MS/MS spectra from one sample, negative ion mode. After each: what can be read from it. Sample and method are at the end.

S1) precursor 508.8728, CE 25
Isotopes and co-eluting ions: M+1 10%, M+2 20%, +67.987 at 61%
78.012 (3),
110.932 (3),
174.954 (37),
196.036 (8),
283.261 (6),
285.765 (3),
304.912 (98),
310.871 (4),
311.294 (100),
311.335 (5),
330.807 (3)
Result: Reads as inorganic or metal-containing ion. Retention time: 270 s.

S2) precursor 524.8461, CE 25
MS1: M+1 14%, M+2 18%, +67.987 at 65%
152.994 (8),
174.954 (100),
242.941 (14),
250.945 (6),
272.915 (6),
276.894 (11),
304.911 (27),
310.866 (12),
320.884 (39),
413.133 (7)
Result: Reads as inorganic or metal-containing ion. Retention time: 275 s.

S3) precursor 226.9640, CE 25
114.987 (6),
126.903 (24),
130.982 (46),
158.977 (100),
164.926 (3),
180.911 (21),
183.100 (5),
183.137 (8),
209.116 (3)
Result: Reads as inorganic or metal-containing ion. The spectrum may be mixed. Retention time: 294 s.

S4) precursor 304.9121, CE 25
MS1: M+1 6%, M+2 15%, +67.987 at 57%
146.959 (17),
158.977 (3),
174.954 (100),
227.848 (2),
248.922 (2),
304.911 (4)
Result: Reads as inorganic or metal-containing ion. This scan alone may not settle the call. Retention time: 295 s.

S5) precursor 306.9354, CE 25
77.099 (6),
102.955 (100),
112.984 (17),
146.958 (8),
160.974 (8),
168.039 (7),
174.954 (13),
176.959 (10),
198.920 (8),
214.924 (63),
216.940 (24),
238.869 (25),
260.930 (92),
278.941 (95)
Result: Reads as inorganic or metal-containing ion. The spectrum may be mixed. Retention time: 302 s.

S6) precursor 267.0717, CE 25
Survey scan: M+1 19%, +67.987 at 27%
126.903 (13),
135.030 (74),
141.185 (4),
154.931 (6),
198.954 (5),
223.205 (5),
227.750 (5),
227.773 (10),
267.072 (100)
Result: [M-H]- of C10H12N4O5; probably Inosine, O=c1nc[nH]c2c1ncn2C1OC(CO)C(O)C1O or a near isomer. Retention time: 313 s.
Structure candidates for C10H12N4O5 [M-H]-, most likely first: Inosine, O=c1nc[nH]c2c1ncn2C1OC(CO)C(O)C1O (37%); something else (63%)

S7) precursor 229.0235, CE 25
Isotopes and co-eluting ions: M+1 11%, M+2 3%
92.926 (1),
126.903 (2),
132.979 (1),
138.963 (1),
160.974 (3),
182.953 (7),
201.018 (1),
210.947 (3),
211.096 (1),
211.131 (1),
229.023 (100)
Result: Reads as inorganic or metal-containing ion. Retention time: 331 s.

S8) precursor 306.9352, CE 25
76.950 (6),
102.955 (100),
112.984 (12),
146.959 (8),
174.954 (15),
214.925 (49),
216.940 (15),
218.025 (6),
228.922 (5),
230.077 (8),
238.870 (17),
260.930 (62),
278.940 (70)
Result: Reads as inorganic or metal-containing ion. The spectrum may be mixed. Retention time: 335 s.

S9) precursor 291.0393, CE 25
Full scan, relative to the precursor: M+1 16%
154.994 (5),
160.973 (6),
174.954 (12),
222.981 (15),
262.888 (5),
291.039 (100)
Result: Reads as inorganic or metal-containing ion. Retention time: 361 s.

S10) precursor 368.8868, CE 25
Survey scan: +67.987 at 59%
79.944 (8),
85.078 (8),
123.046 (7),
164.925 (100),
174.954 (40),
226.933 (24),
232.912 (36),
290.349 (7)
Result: Reads as inorganic or metal-containing ion. Retention time: 362 s.

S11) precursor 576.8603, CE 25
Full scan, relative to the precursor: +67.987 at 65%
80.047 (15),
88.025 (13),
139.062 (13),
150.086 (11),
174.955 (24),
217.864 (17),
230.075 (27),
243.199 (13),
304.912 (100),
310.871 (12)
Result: Reads as inorganic or metal-containing ion. This scan alone may not settle the call. Retention time: 375 s.

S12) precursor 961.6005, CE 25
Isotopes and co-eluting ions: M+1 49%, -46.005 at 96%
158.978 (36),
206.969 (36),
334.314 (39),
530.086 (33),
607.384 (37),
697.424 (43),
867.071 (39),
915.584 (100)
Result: The ion is C57H85O12-. Another ion of the same compound would help confirm this. Retention time: 378 s.

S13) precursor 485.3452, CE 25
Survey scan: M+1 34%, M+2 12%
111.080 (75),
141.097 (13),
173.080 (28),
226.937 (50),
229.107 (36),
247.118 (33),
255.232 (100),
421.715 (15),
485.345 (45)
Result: The ion is C27H49O7-. Retention time: 383 s.

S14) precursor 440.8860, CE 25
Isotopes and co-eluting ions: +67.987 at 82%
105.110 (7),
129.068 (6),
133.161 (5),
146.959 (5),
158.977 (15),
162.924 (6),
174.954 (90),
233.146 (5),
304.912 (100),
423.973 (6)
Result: Reads as inorganic or metal-containing ion. This scan alone may not settle the call. Retention time: 392 s.

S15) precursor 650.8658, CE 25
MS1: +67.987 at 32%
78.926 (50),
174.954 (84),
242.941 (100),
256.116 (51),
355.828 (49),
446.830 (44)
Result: Reads as inorganic or metal-containing ion. Retention time: 394 s.

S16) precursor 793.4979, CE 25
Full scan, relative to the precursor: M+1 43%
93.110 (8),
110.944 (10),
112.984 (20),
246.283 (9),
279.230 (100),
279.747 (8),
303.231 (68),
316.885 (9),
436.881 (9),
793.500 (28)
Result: C44H74O10P-; most likely C44H75O10P as [M-H]-. No structure assigned. This scan alone may not settle the call. Retention time: 400 s.
Fragment ions: m/z 279.230 C18H31O2-; m/z 303.231 C20H31O2-; m/z 793.500 C44H74O10P- (precursor)

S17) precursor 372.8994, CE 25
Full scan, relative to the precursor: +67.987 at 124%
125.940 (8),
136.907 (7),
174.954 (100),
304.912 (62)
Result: Reads as inorganic or metal-containing ion. Retention time: 405 s.

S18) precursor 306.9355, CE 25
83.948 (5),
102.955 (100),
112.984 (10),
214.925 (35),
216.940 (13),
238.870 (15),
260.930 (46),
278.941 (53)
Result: Reads as inorganic or metal-containing ion. The spectrum may be mixed. Retention time: 430 s.

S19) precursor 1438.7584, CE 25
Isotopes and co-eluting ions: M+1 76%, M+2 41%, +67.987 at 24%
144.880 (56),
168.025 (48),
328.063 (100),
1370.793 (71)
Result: C66H117N3NaO29-; most likely C65H117N3O27 as [M-H+HCOONa]-. No structure assigned. Another ion of the same compound would help confirm this. Retention time: 441 s.
Fragment ions: m/z 328.063 C11H15NNaO9-

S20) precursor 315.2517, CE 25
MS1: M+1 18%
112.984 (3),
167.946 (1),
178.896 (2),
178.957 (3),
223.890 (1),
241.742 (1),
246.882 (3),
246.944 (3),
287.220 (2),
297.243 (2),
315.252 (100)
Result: The ion is C18H35O4-. This scan alone may not settle the call. Retention time: 445 s.

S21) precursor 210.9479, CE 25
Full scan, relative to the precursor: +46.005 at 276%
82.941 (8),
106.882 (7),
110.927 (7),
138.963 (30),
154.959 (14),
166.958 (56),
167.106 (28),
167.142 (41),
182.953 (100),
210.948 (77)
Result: Reads as inorganic or metal-containing ion. Retention time: 459 s.

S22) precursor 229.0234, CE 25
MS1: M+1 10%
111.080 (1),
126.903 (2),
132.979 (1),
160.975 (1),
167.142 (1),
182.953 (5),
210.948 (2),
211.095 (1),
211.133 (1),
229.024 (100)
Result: Reads as inorganic or metal-containing ion. Retention time: 474 s.

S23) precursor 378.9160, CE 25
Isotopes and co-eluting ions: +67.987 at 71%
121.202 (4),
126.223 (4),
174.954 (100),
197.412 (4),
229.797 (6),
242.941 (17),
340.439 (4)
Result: Reads as inorganic or metal-containing ion. This scan alone may not settle the call. Retention time: 474 s.

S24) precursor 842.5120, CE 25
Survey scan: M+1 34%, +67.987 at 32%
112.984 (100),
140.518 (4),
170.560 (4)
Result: The ion is C42H78NNaO12P-. Another ion of the same compound would help confirm this. Retention time: 479 s.
Fragment ions: m/z 112.984 C2H2NaO4-

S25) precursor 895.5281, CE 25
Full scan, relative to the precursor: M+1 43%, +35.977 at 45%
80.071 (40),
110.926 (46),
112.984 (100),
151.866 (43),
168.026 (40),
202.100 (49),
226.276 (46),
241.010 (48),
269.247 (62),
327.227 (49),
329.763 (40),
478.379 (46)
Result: The ion is C48H80O13P-. This scan alone may not settle the call. Retention time: 491 s.

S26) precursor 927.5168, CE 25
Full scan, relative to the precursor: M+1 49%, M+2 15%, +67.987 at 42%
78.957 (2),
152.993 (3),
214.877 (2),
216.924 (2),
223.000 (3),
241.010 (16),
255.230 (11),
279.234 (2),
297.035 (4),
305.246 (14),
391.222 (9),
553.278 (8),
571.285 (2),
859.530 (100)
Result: Probably PI 36:3, C45H81O13P, as [M-H+HCOONa]-. Another ion of the same compound would help confirm this. Retention time: 499 s.
Fragment ions: m/z 255.230 C16H31O2-; m/z 305.246 C20H33O2-; m/z 859.530 C45H80O13P-

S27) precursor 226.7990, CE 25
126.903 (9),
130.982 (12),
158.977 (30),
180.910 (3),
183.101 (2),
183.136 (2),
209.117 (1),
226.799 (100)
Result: Reads as inorganic or metal-containing ion. Retention time: 505 s.

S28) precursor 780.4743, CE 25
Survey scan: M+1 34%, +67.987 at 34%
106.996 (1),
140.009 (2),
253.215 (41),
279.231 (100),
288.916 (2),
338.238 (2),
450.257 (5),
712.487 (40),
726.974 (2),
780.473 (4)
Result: Probably PE 34:3, C39H72NO8P, as [M-H+HCOONa]-. Another ion of the same compound would help confirm this. Retention time: 506 s.
Fragment ions: m/z 253.215 C16H29O2-; m/z 279.231 C18H31O2-; m/z 450.257 C19H42NNaO7P-; m/z 780.473 C40H72NNaO10P- (precursor)

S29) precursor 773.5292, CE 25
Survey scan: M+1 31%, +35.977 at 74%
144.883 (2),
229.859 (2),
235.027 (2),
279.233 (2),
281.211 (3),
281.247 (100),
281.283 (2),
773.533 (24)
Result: C42H78O10P-; most likely C42H79O10P as [M-H]-. No structure assigned. Retention time: 510 s.
Fragment ions: m/z 281.247 C18H33O2-; m/z 773.533 C42H78O10P- (precursor)

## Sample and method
Source: Mus musculus
Mass spectrometer: Thermo Q Exactive Plus Orbitrap
Sample metadata: method: negative mode, reversed phase C18; genotype: LBP overexpression knock-in (LBP KI/KI); material: liver; time: 16 weeks; treatment: normal diet; chromatography: Reversed phase; ACQUITY UPLC CSH C18 (100 x 2.1mm,1.7um)
Data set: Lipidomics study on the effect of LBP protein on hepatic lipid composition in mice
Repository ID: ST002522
